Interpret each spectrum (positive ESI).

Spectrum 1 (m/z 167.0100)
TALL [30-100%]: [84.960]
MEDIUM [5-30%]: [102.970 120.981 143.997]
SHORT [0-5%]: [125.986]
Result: Probably not a sample metabolite as such: calcium adduct ion, CaC3H8N2O2Na+. Retention 0.6 min.

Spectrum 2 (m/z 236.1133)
TALL [30-100%]: [159.066 [C7H11O4+]]
MEDIUM [5-30%]: [126.055 138.055]
SHORT [0-5%]: [84.044 97.029 117.055 144.066 168.066 186.076 204.087]
Result: Likely triacetin, CC(=O)OCC(COC(C)=O)OC(C)=O (C9H14O6, [M+NH4]+). Retention 0.8 min.
Ranked candidates for C9H14O6 [M+NH4]+: triacetin, CC(=O)OCC(COC(C)=O)OC(C)=O (0.76) | 1,1-diacetyloxypropan-2-yl acetate, CC(=O)OC(C)C(OC(C)=O)OC(C)=O (0.04) | something else (0.20)

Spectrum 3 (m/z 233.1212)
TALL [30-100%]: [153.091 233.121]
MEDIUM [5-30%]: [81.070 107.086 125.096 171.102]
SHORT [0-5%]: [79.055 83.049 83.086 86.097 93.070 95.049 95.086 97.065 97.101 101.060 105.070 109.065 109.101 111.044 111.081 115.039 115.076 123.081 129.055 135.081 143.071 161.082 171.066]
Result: Ranked ion formulas (unconfirmed): C11H21O3S+ (97% of fragment height). If C11H21O3S+: fragments: 171.102 C9H15O3+, 153.091 C9H13O2+, 129.055 C6H9O3+, 125.096 C8H13O+, 115.076 C6H11O2+, 111.081 C7H11O+, 111.044 C6H7O2+, 109.101 C8H13+, 109.065 C7H9O+, 107.086 C8H11+, 101.060 C5H9O2+, 97.065 C6H9O+, 95.086 C7H11+, 83.049 C5H7O+, 81.070 C6H9+, 79.055 C6H7+. Retention 1.0 min.

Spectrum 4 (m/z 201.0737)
TALL [30-100%]: [201.074 [C7H14NaO5+ precursor]]
MEDIUM [5-30%]: [83.049 [C5H7O+] 97.065 [C6H9O+] 101.060 [C5H9O2+] 111.008 111.044 [C6H7O2+] 111.081 129.055 [C6H9O3+] 139.039 139.076]
SHORT [0-5%]: [79.054 [C6H7+] 81.034 [C5H5O+] 81.070 [C6H9+] 85.028 [C4H5O2+] 91.054 [C7H7+] 93.070 [C7H9+] 95.049 [C6H7O+] 95.086 97.029 [C5H5O2+] 99.044 [C5H7O2+] 109.065 [C7H9O+] 113.060 [C6H9O2+] 114.055 115.076 [C6H11O2+] 123.081 137.060 137.097 141.055 [C7H9O3+] 141.066 142.050 143.070 [C7H11O3+] 147.066 [C6H11O4+] 151.076 155.070 155.975 183.064]
Result: C7H14NaO5+; most likely C7H14O5 as [M+Na]+. No structure assigned. Retention 0.9 min.

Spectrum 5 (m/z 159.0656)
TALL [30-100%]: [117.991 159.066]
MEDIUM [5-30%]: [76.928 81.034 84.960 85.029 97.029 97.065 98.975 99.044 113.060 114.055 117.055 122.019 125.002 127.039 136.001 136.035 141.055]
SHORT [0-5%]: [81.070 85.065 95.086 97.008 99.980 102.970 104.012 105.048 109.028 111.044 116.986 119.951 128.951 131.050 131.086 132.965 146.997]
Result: C7H11O4+; most likely C7H10O4 as [M+H]+. No structure assigned. Retention 0.7 min.

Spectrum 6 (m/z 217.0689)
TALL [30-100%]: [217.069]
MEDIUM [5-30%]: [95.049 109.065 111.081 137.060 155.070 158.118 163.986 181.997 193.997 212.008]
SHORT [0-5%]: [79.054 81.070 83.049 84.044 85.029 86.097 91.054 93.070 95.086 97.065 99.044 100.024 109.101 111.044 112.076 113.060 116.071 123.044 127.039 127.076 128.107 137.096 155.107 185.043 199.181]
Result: Fragments with one fitting formula: 155.070 C8H11O3+, 123.044 C7H7O2+, 113.060 C6H9O2+, 112.076 C6H10NO+, 111.081 C7H11O+, 111.044 C6H7O2+, 109.065 C7H9O+, 99.044 C5H7O2+, 97.065 C6H9O+, 95.049 C6H7O+, 93.070 C7H9+, 91.054 C7H7+, 85.029 C4H5O2+, 84.044 C4H6NO+, 83.049 C5H7O+, 81.070 C6H9+, 79.054 C6H7+. Retention 0.6 min.

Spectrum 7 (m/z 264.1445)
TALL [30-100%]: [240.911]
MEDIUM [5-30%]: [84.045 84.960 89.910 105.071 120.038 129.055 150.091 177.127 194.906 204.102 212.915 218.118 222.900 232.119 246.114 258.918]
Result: Likely inorganic or metal-containing ion. Retention 0.8 min.

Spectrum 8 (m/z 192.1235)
TALL [30-100%]: [119.994 160.097 [C7H14NO3+]]
MEDIUM [5-30%]: [83.049 [C5H7O+] 84.045 [C4H6NO+] 84.081 [C5H10N+] 86.060 [C4H8NO+] 87.044 [C4H7O2+] 88.022 88.076 [C4H10NO+] 98.060 [C5H8NO+] 99.044 [C5H7O2+] 100.076 [C5H10NO+] 102.055 [C4H8NO2+] 110.060 [C6H8NO+] 114.092 [C6H12NO+] 118.086 [C5H12NO2+] 119.049 128.019 128.071 [C6H10NO2+] 142.087 [C7H12NO2+] 174.113 [C8H16NO3+] 174.128]
SHORT [0-5%]: [82.065 85.029 97.065 [C6H9O+] 101.060 101.084 105.048 106.052 112.076 [C6H10NO+] 113.060 114.055 [C5H8NO2+] 116.071 [C5H10NO2+] 132.102 133.065 143.070]
Result: C8H18NO4+; most likely C8H17NO4 as [M+H]+. No structure assigned. Retention 0.6 min.

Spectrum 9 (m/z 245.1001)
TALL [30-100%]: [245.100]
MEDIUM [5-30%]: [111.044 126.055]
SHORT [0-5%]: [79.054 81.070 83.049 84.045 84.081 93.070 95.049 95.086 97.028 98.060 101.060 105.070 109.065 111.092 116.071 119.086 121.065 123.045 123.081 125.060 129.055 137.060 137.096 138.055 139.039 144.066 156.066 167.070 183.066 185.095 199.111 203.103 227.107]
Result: Fragments with one fitting formula: 138.055 C7H8NO2+, 126.055 C6H8NO2+, 121.065 C8H9O+, 119.086 C9H11+, 116.071 C5H10NO2+, 111.092 C6H11N2+, 109.065 C7H9O+, 105.070 C8H9+, 101.060 C5H9O2+, 98.060 C5H8NO+, 97.028 C5H5O2+, 95.086 C7H11+, 95.049 C6H7O+, 93.070 C7H9+, 84.081 C5H10N+, 84.045 C4H6NO+, 83.049 C5H7O+, 81.070 C6H9+, 79.054 C6H7+. Retention 1.0 min.

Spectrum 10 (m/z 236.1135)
TALL [30-100%]: [126.055 [C6H8NO2+] 138.055 [C7H8NO2+] 159.065 [C7H11O4+]]
MEDIUM [5-30%]: [84.045 [C4H6NO+] 88.040 [C3H6NO2+] 97.029 [C5H5O2+] 98.060 [C5H8NO+] 99.044 [C5H7O2+] 116.071 [C5H10NO2+] 118.050 [C4H8NO3+] 140.071 [C7H10NO2+] 141.055 [C7H9O3+] 144.066 [C6H10NO3+] 158.081 [C7H12NO3+] 168.066 [C8H10NO3+] 176.092 [C7H14NO4+] 186.076 [C8H12NO4+] 194.103 [C7H16NO5+] 204.087 [C8H14NO5+] 218.102 [C9H16NO5+]]
SHORT [0-5%]: [90.055 96.045 102.055 108.044 109.029 111.044 113.060 114.055 115.039 117.055 127.039 134.082 142.050 156.066 162.076 200.093]
Result: C9H18NO6+; most likely C9H17NO6 as [M+H]+. No structure assigned. Retention 0.9 min.

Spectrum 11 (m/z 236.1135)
TALL [30-100%]: [159.066 [C7H11O4+]]
MEDIUM [5-30%]: [84.045 [C4H6NO+] 97.029 [C5H5O2+] 126.055 [C6H8NO2+] 138.055 [C7H8NO2+] 144.066 [C6H10NO3+] 186.076 [C8H12NO4+] 204.087 [C8H14NO5+] 218.120]
SHORT [0-5%]: [86.059 90.054 96.044 98.060 99.043 100.111 111.044 117.055 [C5H9O3+] 144.102 168.066 [C8H10NO3+] 194.998 213.010 218.099 218.154]
Result: C9H18NO6+; most likely C9H17NO6 as [M+H]+. No structure assigned. Retention 0.7 min.

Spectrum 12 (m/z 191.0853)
TALL [30-100%]: [105.048 [C3H9N2S+] 191.085 [C7H15N2O2S+ precursor]]
MEDIUM [5-30%]: [87.044 [C4H7O2+] 88.022 [C3H6NS+]]
SHORT [0-5%]: [129.055 159.059 [C6H11N2OS+]]
Result: C7H15N2O2S+; most likely C7H14N2O2S as [M+H]+. No structure assigned. Retention 0.7 min.

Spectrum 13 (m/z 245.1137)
TALL [30-100%]: [245.115 [C10H17N2O5+ precursor]]
MEDIUM [5-30%]: [83.049 [C5H7O+] 93.070 [C7H9+] 95.049 [C6H7O+] 95.086 [C7H11+] 98.984 100.112 [C6H14N+] 101.060 [C5H9O2+] 111.044 [C6H7O2+] 123.081 [C8H11O+] 123.091 [C7H11N2+] 137.096 [C9H13O+] 165.091 183.101 186.100 209.093 [C10H13N2O3+] 230.090 [C9H14N2O5+•]]
SHORT [0-5%]: [86.060 [C4H8NO+] 86.097 [C5H12N+] 97.029 [C5H5O2+] 99.044 [C5H7O2+] 105.070 [C8H9+] 109.065 [C7H9O+] 111.092 [C6H11N2+] 115.039 [C5H7O3+] 119.085 [C9H11+] 123.044 [C7H7O2+] 124.076 [C7H10NO+] 126.055 [C6H8NO2+] 129.055 [C6H9O3+] 137.071 [C7H9N2O+] 138.055 [C7H8NO2+] 158.082 [C7H12NO3+] 183.065 [C9H11O4+] 185.075 227.104 [C10H15N2O4+]]
Result: C10H17N2O5+; most likely C10H16N2O5 as [M+H]+. No structure assigned. Retention 0.6 min.
Ranked candidates for C10H16N2O5 [M+H]+: Palythine, COC1=C(N)CC(O)(CO)CC1=NCC(=O)O (0.37) | something else (0.63)

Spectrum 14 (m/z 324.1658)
TALL [30-100%]: [130.087 [C6H12NO2+] 292.139 [C12H22NO7+] 306.155 [C13H24NO7+] 324.166 [C13H26NO8+ precursor]]
MEDIUM [5-30%]: [84.045 [C4H6NO+] 87.044 [C4H7O2+] 88.076 [C4H10NO+] 98.060 [C5H8NO+] 112.076 [C6H10NO+] 116.071 [C5H10NO2+] 118.086 [C5H12NO2+] 121.029 [C7H5O2+] 126.055 [C6H8NO2+] 127.039 [C6H7O3+] 144.102 [C7H14NO2+] 146.081 [C6H12NO3+] 160.097 [C7H14NO3+] 172.097 [C8H14NO3+] 181.050 204.123 [C9H18NO4+] 256.118 [C12H18NO5+] 274.129 [C12H20NO6+] 288.145 [C13H22NO6+]]
SHORT [0-5%]: [85.029 [C4H5O2+] 94.065 [C6H8N+] 95.049 [C6H7O+] 99.044 [C5H7O2+] 111.044 [C6H7O2+] 113.060 [C6H9O2+] 115.039 [C5H7O3+] 126.091 [C7H12NO+] 128.071 [C6H10NO2+] 131.071 [C6H11O3+] 139.039 [C7H7O3+] 178.108 [C7H16NO4+] 288.109]
Result: The ion is C13H26NO8+. This scan alone may not settle the call. Retention 0.9 min.

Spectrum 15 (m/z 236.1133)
TALL [30-100%]: [159.066 [C7H11O4+]]
MEDIUM [5-30%]: [126.055 204.087 [C8H14NO5+]]
SHORT [0-5%]: [84.045 98.060 99.044 111.044 117.055 138.055 144.066 168.066 176.107 186.077 218.119]
Result: Likely triacetin, CC(=O)OCC(COC(C)=O)OC(C)=O (C9H14O6, [M+NH4]+). Retention 1.0 min.
Ranked candidates for C9H14O6 [M+NH4]+: triacetin, CC(=O)OCC(COC(C)=O)OC(C)=O (0.78) | 1,1-diacetyloxypropan-2-yl acetate, CC(=O)OC(C)C(OC(C)=O)OC(C)=O (0.04) | something else (0.18)

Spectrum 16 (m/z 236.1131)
TALL [30-100%]: [80.948 159.066 [C7H11O4+]]
MEDIUM [5-30%]: [82.945 212.950]
SHORT [0-5%]: [199.991 213.002]
Result: Tentatively triacetin, CC(=O)OCC(COC(C)=O)OC(C)=O (C9H14O6, [M+NH4]+). Retention 0.6 min.
Ranked candidates for C9H14O6 [M+NH4]+: triacetin, CC(=O)OCC(COC(C)=O)OC(C)=O (0.70) | [2-acetyloxy-2-(2-oxopropoxy)ethyl] acetate, CC(=O)COC(COC(C)=O)OC(C)=O (0.07) | 1,1-diacetyloxypropan-2-yl acetate, CC(=O)OC(C)C(OC(C)=O)OC(C)=O (0.07) | 2,2-diacetyloxypropyl acetate, CC(=O)OCC(C)(OC(C)=O)OC(C)=O (0.04) | something else (0.12)

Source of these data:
Source given for the study: environmental samples
Acquired on: Q Exactive
Run details: extract: solid-phase extraction (PPL); material: reef seawater dissolved organic matter (PPL extract); setting: coral reef, Moorea
Dataset: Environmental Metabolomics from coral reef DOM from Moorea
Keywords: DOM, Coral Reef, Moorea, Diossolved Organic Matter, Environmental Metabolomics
